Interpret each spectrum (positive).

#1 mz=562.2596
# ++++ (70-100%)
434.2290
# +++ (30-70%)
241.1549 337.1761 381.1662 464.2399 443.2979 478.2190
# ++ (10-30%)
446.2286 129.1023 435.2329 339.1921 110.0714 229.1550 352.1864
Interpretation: Tentative formulas, best first: C24H40N3O12+ 0.49. Small ions: 110.0714 C5H8N3+. It comes off at 145 s.

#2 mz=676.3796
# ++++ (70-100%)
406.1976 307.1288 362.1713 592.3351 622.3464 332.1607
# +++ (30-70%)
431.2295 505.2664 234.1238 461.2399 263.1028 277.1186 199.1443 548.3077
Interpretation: Tentative formulas, best first: C35H54N3O10+ 0.10. Losses from the precursor: 3 H2O to 622.3464. It comes off at 143 s.

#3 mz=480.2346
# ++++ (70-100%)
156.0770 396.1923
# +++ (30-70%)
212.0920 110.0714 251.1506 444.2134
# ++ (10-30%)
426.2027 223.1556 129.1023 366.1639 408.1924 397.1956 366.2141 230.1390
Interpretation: Losses from the precursor: 2 H2O to 444.2134, 3 H2O to 426.2027. Small ions: 156.0770 C6H10N3O2+, 110.0714 C5H8N3+. It comes off at 146 s.

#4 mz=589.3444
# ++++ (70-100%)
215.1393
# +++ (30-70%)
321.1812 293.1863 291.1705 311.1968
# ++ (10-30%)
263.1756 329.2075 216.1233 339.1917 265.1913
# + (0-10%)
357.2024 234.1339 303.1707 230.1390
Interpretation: Tentative formulas, best first: C27H49N4O10+ 0.19. It comes off at 147 s.

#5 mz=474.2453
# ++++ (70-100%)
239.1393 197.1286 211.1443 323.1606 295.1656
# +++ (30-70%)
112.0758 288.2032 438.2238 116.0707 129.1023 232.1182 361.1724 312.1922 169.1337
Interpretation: Tentative formulas, best first: C21H36N3O9+ 0.59. The first would be C21H35N3O9 as [M+H]+. Assuming C21H36N3O9+: fragments: 438.2238 C21H32N3O7+, 323.1606 C16H23N2O5+, 312.1922 C15H26N3O4+, 295.1656 C15H23N2O4+, 239.1393 C12H19N2O3+, 232.1182 C10H18NO5+, 211.1443 C11H19N2O2+, 197.1286 C10H17N2O2+, 169.1337 C9H17N2O+, 116.0707 C5H10NO2+, 112.0758 C6H10NO+. Losses from the precursor: 2 H2O to 438.2238, C6H10O5 to 312.1922. It comes off at 144 s.

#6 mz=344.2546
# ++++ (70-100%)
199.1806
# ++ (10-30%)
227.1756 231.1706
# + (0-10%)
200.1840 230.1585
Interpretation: [M+H]+ of C17H33N3O4; a weak lead is Ile-Leu-Val, CCC(C)C(N)C(=O)NC(CC(C)C)C(=O)NC(C(=O)O)C(C)C or something close to it. It comes off at 146 s.
Structure candidates for C17H33N3O4 [M+H]+, most likely first: 0.05 Leu-Leu-Val, CC(C)CC(N)C(=O)NC(CC(C)C)C(=O)NC(C(=O)O)C(C)C; 0.05 Ile-Ile-Val, CCC(C)C(N)C(=O)NC(C(=O)NC(C(=O)O)C(C)C)C(C)CC; 0.04 Ile-Leu-Val, CCC(C)C(N)C(=O)NC(CC(C)C)C(=O)NC(C(=O)O)C(C)C; 0.03 Leu-Ile-Val, CCC(C)C(NC(=O)C(N)CC(C)C)C(=O)NC(C(=O)O)C(C)C; 0.83 none of these
Fragment ions: 199.1806 = C11H23N2O+; 227.1756 = C12H23N2O2+; 231.1706 = C11H23N2O3+

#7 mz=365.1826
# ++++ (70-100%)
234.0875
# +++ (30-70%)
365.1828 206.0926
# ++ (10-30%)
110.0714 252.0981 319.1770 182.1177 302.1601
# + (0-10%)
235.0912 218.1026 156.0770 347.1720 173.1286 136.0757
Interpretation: Best ion formula, uncertain: C17H25N4O5+. Possibly formed in the source. It comes off at 144 s.
Fragment ions: 110.0714 = C5H8N3+; 136.0757 = C8H10NO+; 156.0770 = C6H10N3O2+; 173.1286 = C8H17N2O2+; 182.1177 = C10H16NO2+; 206.0926 = C10H12N3O2+; 218.1026 = C9H16NO5+; 234.0875 = C11H12N3O3+; 252.0981 = C11H14N3O4+; 319.1770 = C16H23N4O3+ (CH2O2 lost); 347.1720 = C17H23N4O4+ (H2O lost); 365.1828 = precursor

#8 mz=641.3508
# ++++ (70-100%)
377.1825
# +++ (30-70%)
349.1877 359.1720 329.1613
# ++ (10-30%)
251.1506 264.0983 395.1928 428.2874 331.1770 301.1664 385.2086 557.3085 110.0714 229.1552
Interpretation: Best ion formula, uncertain: C27H50N6NaO10+. This ion alone may not settle the call. It comes off at 142 s.
Fragment ions: 110.0714 = C5H8N3+; 229.1552 = C11H21N2O3+; 251.1506 = C12H19N4O2+; 264.0983 = C12H14N3O4+; 301.1664 = C16H21N4O2+; 329.1613 = C17H21N4O3+; 331.1770 = C17H23N4O3+; 359.1720 = C18H26NNaO5+•; 377.1825 = C17H29O9+

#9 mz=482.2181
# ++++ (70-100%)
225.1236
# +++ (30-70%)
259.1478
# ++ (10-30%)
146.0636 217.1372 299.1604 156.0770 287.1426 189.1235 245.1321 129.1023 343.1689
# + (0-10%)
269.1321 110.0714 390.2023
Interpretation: Small ions: 156.0770 C6H10N3O2+, 110.0714 C5H8N3+. It comes off at 146 s.

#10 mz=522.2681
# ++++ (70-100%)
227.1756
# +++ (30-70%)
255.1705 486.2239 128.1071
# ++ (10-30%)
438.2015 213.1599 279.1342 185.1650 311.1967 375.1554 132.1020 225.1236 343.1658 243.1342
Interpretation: Small ions: 132.1020 C6H14NO2+, 128.1071 C7H14NO+. It comes off at 144 s.

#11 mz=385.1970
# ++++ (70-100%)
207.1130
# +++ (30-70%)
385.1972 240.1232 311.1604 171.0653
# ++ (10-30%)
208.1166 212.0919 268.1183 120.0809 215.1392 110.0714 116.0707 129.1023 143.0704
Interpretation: Best ion formula, uncertain: C18H29N2O7+. It comes off at 147 s.
Fragment ions: 116.0707 = C5H10NO2+; 143.0704 = C7H11O3+; 171.0653 = C8H11O4+; 207.1130 = C11H15N2O2+; 212.0919 = C10H14NO4+; 215.1392 = C10H19N2O3+; 240.1232 = C12H18NO4+; 268.1183 = C13H18NO5+; 311.1604 = C15H23N2O5+ (C3H6O2 lost); 385.1972 = precursor

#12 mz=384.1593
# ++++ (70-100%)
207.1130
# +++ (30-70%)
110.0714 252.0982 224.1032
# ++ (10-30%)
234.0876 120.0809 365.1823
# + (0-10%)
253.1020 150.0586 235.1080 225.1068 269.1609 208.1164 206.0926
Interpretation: [M+H]+ of C17H25N3O5S; a weak lead is Ser-Phe-Met, CSCCC(NC(=O)C(Cc1ccccc1)NC(=O)C(N)CO)C(=O)O or something close to it. It comes off at 142 s.
Structure candidates for C17H25N3O5S [M+H]+, most likely first: 0.37 Ser-Phe-Met, CSCCC(NC(=O)C(Cc1ccccc1)NC(=O)C(N)CO)C(=O)O; 0.63 none of these
Fragment ions: 110.0714 = C5H8N3+; 150.0586 = C5H12NO2S+; 206.0926 = C10H12N3O2+; 207.1130 = C11H15N2O2+; 224.1032 = C10H14N3O3+; 234.0876 = C11H12N3O3+; 235.1080 = C12H15N2O3+; 252.0982 = C11H14N3O4+

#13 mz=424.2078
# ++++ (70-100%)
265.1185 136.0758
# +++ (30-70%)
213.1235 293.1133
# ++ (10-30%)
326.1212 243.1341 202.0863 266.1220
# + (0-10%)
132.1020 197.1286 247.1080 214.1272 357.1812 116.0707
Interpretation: [M+H]+ of C20H29N3O7; a weak lead is Tyr-Leu-Glu, CC(C)CC(NC(=O)C(N)Cc1ccc(O)cc1)C(=O)NC(CCC(=O)O)C(=O)O or something close to it. It comes off at 147 s.
Fragment ions: 116.0707 = C5H10NO2+; 132.1020 = C6H14NO2+; 136.0758 = C8H10NO+; 197.1286 = C10H17N2O2+; 202.0863 = C12H12NO2+; 213.1235 = C10H17N2O3+; 243.1341 = C11H19N2O4+; 247.1080 = C13H15N2O3+; 265.1185 = C13H17N2O4+; 293.1133 = C14H17N2O5+

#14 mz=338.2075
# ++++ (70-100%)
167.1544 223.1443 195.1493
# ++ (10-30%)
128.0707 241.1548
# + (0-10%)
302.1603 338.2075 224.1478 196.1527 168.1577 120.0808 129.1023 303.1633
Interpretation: C17H28N3O4+; most likely C17H27N3O4 as [M+H]+. No structure assigned. It comes off at 149 s.
Fragment ions: 128.0707 = C6H10NO2+; 167.1544 = C10H19N2+; 195.1493 = C11H19N2O+; 223.1443 = C12H19N2O2+; 241.1548 = C12H21N2O3+ (C5H7NO lost); 338.2075 = precursor

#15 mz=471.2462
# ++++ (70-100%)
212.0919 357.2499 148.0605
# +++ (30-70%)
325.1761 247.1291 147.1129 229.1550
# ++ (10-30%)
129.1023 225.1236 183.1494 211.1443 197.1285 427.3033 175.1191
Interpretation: C21H35N4O8+; most likely C21H34N4O8 as [M+H]+. No structure assigned. It comes off at 145 s.
Fragment ions: 147.1129 = C6H15N2O2+; 148.0605 = C5H10NO4+; 175.1191 = C6H15N4O2+; 183.1494 = C10H19N2O+; 197.1285 = C10H17N2O2+; 211.1443 = C11H19N2O2+; 212.0919 = C10H14NO4+; 225.1236 = C11H17N2O3+; 229.1550 = C11H21N2O3+; 247.1291 = C10H19N2O5+; 325.1761 = C16H25N2O5+; 357.2499 = C17H33N4O4+

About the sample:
Source: Niastella sp. CF465
Mass spectrometer: Q Exactive
Method: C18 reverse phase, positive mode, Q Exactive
Extract: methanol-water (1:1)
Material: culture supernatant
Medium: R2A
Strain: Niastella sp. CF465
Dataset: Populus trees 153 microbial isolates
Tags: Populus tree, Plant-microbiome
